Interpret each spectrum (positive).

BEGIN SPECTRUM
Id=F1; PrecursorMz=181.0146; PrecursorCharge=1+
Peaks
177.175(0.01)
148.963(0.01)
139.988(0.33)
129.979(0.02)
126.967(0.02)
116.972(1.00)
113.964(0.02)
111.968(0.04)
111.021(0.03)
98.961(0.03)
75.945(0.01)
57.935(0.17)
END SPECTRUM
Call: Likely inorganic or metal-containing ion. Retention 503 s.

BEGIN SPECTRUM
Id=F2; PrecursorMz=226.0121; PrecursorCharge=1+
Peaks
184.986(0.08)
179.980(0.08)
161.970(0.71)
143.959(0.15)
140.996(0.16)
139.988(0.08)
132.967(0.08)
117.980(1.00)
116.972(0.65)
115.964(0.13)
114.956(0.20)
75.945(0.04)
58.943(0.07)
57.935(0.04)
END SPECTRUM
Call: Likely inorganic or metal-containing ion. Retention 504 s.

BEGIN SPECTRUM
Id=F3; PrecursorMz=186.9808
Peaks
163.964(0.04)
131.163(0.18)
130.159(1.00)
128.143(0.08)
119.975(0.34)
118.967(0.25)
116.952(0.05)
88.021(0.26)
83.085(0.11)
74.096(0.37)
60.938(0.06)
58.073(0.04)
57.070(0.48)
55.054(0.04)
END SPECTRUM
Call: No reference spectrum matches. No confident formula. Retention 510 s.

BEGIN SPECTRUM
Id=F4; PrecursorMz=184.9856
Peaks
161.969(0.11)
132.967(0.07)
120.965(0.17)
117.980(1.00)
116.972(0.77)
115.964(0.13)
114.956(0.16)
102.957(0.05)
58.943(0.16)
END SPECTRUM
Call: Likely inorganic or metal-containing ion. Retention 508 s.

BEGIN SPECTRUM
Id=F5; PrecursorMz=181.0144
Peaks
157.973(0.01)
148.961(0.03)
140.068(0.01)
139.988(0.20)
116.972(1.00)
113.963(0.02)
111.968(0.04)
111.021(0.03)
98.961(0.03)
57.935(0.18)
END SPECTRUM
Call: Likely inorganic or metal-containing ion. Retention 510 s.

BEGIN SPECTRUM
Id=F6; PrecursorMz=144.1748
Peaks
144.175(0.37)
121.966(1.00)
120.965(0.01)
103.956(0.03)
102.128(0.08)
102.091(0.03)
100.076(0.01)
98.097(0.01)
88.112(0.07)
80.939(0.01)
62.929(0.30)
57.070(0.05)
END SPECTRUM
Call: Ion formula probably C9H22N+. Much of the strong signal is not assigned to this ion. Retention 504 s.

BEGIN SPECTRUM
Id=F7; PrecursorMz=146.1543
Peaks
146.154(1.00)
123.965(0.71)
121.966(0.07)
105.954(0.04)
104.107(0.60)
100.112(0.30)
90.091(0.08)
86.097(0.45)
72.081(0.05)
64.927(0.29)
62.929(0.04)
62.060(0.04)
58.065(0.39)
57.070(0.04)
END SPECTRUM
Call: C8H20NO+; most likely C8H19NO as [M+H]+. No structure assigned. Likely class: Organonitrogen compounds. Retention 505 s.
Ranked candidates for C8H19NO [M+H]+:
  CCCC[N+](C)([O-])CCC (in silico) (16%)
  N-ethyl-N-propylpropan-1-amine oxide, CCC[N+]([O-])(CC)CCC (7%)
  none of these (77%)
Annotated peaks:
  m/z 146.154 precursor
  m/z 104.107 C5H14NO+ (loss of C3H6)
  m/z 100.112 C6H14N+ (loss of C2H6O)
  m/z 90.091 C4H12NO+ (loss of C4H8)
  m/z 86.097 C5H12N+ (loss of C3H8O)
  m/z 72.081 C4H10N+ (loss of C4H10O)
  m/z 62.060 C2H8NO+ (loss of C6H12)
  m/z 58.065 C3H8N+ (loss of C5H12O)
  m/z 57.070 C4H9+ (loss of C4H11NO)

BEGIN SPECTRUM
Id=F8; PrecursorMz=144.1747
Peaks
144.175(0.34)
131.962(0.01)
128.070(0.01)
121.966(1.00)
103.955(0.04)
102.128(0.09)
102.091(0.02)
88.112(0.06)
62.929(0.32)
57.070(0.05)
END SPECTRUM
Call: Ion formula probably C9H22N+. Much of the strong signal is not assigned to this ion. Retention 508 s.

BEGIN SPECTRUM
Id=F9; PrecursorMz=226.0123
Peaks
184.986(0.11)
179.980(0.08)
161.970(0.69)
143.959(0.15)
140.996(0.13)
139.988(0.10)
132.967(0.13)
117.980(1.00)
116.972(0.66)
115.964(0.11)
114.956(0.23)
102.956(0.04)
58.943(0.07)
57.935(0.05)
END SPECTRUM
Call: Likely inorganic or metal-containing ion. Retention 501 s.

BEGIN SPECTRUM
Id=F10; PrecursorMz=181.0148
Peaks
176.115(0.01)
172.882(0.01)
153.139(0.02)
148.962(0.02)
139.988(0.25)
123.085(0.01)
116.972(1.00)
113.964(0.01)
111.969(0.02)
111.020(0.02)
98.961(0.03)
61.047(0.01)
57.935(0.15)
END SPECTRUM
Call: Likely inorganic or metal-containing ion. Retention 507 s.

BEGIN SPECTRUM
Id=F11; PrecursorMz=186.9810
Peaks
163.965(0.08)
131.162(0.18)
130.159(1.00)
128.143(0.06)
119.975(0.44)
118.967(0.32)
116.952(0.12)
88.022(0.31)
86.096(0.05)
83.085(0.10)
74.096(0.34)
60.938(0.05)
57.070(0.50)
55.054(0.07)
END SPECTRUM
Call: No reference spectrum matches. No confident formula. Retention 503 s.

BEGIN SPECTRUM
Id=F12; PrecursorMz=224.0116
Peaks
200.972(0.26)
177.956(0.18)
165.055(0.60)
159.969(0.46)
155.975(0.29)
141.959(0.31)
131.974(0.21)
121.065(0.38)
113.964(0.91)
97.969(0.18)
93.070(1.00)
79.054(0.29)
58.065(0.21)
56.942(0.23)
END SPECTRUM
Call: Likely inorganic or metal-containing ion. This scan alone may not settle the call. Retention 510 s.

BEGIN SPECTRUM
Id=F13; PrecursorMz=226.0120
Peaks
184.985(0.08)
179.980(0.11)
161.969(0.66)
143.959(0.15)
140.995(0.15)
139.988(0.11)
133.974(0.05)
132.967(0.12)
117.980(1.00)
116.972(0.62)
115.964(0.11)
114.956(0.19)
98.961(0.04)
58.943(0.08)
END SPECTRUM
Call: Likely inorganic or metal-containing ion. Retention 508 s.

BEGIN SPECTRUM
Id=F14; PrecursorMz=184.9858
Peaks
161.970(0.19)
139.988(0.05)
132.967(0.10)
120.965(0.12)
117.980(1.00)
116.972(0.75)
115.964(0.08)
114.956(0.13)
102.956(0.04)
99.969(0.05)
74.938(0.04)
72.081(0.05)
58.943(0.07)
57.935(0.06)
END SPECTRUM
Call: Likely inorganic or metal-containing ion. Retention 504 s.

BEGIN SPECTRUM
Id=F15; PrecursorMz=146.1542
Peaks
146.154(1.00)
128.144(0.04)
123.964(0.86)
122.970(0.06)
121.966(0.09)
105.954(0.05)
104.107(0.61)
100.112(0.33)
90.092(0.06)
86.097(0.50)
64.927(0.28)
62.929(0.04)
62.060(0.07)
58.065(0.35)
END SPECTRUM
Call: C8H20NO+; most likely C8H19NO as [M+H]+. No structure assigned. Likely class: Organonitrogen compounds. Retention 501 s.
Ranked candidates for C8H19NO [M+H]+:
  CCCC[N+](C)([O-])CCC (in silico) (16%)
  N-ethyl-N-propylpropan-1-amine oxide, CCC[N+]([O-])(CC)CCC (7%)
  none of these (77%)
Annotated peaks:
  m/z 146.154 precursor
  m/z 128.144 C8H18N+ (loss of H2O)
  m/z 104.107 C5H14NO+ (loss of C3H6)
  m/z 100.112 C6H14N+ (loss of C2H6O)
  m/z 90.092 C4H12NO+ (loss of C4H8)
  m/z 86.097 C5H12N+ (loss of C3H8O)
  m/z 62.060 C2H8NO+ (loss of C6H12)
  m/z 58.065 C3H8N+ (loss of C5H12O)

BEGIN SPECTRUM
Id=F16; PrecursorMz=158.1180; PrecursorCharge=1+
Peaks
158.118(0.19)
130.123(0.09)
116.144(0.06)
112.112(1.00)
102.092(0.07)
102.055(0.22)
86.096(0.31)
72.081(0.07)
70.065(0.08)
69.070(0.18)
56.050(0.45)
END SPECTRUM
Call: C8H16NO2+; most likely C8H15NO2 as [M+H]+. No structure assigned. Retention 505 s.
Ranked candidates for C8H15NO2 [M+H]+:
  2-(ethenylamino)-4-methylpentanoic acid, C=CNC(CC(C)C)C(=O)O (13%)
  2-methyl-4-(2-methylpropyl)-1,3-oxazolidin-5-one, CC(C)CC1NC(C)OC1=O (4%)
  none of these (83%)
Annotated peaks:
  m/z 158.118 precursor
  m/z 130.123 C7H16NO+ (loss of CO)
  m/z 112.112 C7H14N+ (loss of CH2O2)
  m/z 102.092 C5H12NO+ (loss of C3H4O)
  m/z 102.055 C4H8NO2+ (loss of C4H8)
  m/z 86.096 C5H12N+ (loss of C3H4O2)
  m/z 72.081 C4H10N+ (loss of C4H6O2)
  m/z 70.065 C4H8N+ (loss of C4H8O2)
  m/z 69.070 C5H9+ (loss of C3H7NO2)
  m/z 56.050 C3H6N+

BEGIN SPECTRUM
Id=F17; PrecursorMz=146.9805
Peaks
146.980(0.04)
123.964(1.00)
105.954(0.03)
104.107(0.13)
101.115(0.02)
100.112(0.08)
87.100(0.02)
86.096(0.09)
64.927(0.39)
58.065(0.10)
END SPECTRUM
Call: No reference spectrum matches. No confident formula. Retention 504 s.

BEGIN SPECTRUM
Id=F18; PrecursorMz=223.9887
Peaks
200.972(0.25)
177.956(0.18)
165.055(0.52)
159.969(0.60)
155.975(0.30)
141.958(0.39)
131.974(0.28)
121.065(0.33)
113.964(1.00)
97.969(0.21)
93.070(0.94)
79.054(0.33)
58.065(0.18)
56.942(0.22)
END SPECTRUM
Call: Likely inorganic or metal-containing ion. Retention 508 s.

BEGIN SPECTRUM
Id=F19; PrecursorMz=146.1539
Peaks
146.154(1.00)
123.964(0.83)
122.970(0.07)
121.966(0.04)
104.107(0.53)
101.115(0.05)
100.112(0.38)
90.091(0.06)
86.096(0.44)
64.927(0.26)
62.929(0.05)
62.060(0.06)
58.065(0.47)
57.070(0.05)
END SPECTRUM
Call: C8H20NO+; most likely C8H19NO as [M+H]+. No structure assigned. Likely class: Organonitrogen compounds. Retention 509 s.
Ranked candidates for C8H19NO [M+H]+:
  CCCC[N+](C)([O-])CCC (in silico) (16%)
  N-ethyl-N-propylpropan-1-amine oxide, CCC[N+]([O-])(CC)CCC (7%)
  none of these (77%)
Annotated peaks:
  m/z 146.154 precursor
  m/z 104.107 C5H14NO+ (loss of C3H6)
  m/z 100.112 C6H14N+ (loss of C2H6O)
  m/z 90.091 C4H12NO+ (loss of C4H8)
  m/z 86.096 C5H12N+ (loss of C3H8O)
  m/z 62.060 C2H8NO+ (loss of C6H12)
  m/z 58.065 C3H8N+ (loss of C5H12O)
  m/z 57.070 C4H9+ (loss of C4H11NO)

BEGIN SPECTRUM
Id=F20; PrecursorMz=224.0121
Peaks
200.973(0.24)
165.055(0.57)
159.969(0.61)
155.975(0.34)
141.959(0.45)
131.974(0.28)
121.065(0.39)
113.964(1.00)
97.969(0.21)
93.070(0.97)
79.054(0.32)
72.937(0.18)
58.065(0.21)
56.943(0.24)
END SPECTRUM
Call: Likely inorganic or metal-containing ion. This scan alone may not settle the call. Retention 505 s.

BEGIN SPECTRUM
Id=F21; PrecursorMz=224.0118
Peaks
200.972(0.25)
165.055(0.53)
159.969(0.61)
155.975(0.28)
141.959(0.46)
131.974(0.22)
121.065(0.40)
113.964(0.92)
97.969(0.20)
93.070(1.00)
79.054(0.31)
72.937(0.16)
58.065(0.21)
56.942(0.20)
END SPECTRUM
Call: Likely inorganic or metal-containing ion. This scan alone may not settle the call. Retention 502 s.

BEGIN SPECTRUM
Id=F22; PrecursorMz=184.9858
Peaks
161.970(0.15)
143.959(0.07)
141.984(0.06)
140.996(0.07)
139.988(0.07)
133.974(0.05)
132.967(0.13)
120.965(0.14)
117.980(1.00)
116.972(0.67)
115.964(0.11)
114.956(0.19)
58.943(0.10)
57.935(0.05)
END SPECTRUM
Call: Likely inorganic or metal-containing ion. Retention 501 s.

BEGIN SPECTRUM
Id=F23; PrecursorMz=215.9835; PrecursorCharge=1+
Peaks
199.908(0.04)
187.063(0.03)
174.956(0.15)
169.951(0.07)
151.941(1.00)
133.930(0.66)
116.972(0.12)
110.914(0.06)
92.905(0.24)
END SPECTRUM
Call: Likely inorganic or metal-containing ion. Retention 504 s.

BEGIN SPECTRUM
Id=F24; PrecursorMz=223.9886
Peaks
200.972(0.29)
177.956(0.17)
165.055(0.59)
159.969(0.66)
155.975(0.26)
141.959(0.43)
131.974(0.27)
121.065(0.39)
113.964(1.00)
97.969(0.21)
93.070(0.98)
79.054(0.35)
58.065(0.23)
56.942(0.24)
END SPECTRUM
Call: Likely inorganic or metal-containing ion. Retention 504 s.

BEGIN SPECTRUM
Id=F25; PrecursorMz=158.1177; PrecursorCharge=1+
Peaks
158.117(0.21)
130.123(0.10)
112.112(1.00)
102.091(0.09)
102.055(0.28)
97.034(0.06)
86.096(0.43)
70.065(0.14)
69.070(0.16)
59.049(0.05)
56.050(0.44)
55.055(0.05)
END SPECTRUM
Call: C8H16NO2+; most likely C8H15NO2 as [M+H]+. No structure assigned. Retention 500 s.
Ranked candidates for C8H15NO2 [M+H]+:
  2-(ethenylamino)-4-methylpentanoic acid, C=CNC(CC(C)C)C(=O)O (13%)
  2-methyl-4-(2-methylpropyl)-1,3-oxazolidin-5-one, CC(C)CC1NC(C)OC1=O (4%)
  none of these (83%)
Annotated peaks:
  m/z 158.117 precursor
  m/z 130.123 C7H16NO+ (loss of CO)
  m/z 112.112 C7H14N+ (loss of CH2O2)
  m/z 102.091 C5H12NO+ (loss of C3H4O)
  m/z 102.055 C4H8NO2+ (loss of C4H8)
  m/z 86.096 C5H12N+ (loss of C3H4O2)
  m/z 70.065 C4H8N+ (loss of C4H8O2)
  m/z 69.070 C5H9+ (loss of C3H7NO2)
  m/z 59.049 C3H7O+ (loss of C5H9NO)
  m/z 56.050 C3H6N+
  m/z 55.055 C4H7+

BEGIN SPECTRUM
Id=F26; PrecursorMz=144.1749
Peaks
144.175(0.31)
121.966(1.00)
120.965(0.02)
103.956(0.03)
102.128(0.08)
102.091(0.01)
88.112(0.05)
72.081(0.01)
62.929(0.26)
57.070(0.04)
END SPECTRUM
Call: Ion formula probably C9H22N+. Much of the strong signal is not assigned to this ion. Retention 500 s.

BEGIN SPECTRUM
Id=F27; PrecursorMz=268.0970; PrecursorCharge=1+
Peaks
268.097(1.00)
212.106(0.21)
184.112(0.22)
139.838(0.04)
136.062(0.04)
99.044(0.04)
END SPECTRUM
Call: Ion formula probably C16H14NO3+. May be an in-source fragment. Retention 506 s.
Annotated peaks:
  m/z 268.097 precursor
  m/z 212.106 C14H14NO+ (loss of C2O2)
  m/z 184.112 C13H14N+ (loss of C3O3)
  m/z 99.044 C5H7O2+

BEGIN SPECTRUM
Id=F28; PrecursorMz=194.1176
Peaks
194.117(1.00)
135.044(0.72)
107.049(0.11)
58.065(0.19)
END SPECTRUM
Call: [M]+ of C11H16NO2; best candidate, uncertain: (4-carboxyphenyl)methyl-trimethylazanium, C[N+](C)(C)Cc1ccc(C(=O)O)cc1. Retention 511 s.
Ranked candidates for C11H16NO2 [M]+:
  (4-carboxyphenyl)methyl-trimethylazanium, C[N+](C)(C)Cc1ccc(C(=O)O)cc1 (58%)
  (3-carboxyphenyl)methyl-trimethylazanium, C[N+](C)(C)Cc1cccc(C(=O)O)c1 (6%)
  none of these (36%)
Annotated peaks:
  m/z 194.117 precursor
  m/z 135.044 C8H7O2+ (loss of C3H9N)
  m/z 107.049 C7H7O+ (loss of C4H9NO)
  m/z 58.065 C3H8N+

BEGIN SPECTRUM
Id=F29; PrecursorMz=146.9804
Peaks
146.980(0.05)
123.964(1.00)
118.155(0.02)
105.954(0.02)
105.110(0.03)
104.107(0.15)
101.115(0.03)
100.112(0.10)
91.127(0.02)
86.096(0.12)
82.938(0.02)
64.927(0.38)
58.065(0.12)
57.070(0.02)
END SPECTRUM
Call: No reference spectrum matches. No confident formula. Retention 508 s.

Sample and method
MS platform: Q Exactive
Sample metadata: run type: pooled QC
Title: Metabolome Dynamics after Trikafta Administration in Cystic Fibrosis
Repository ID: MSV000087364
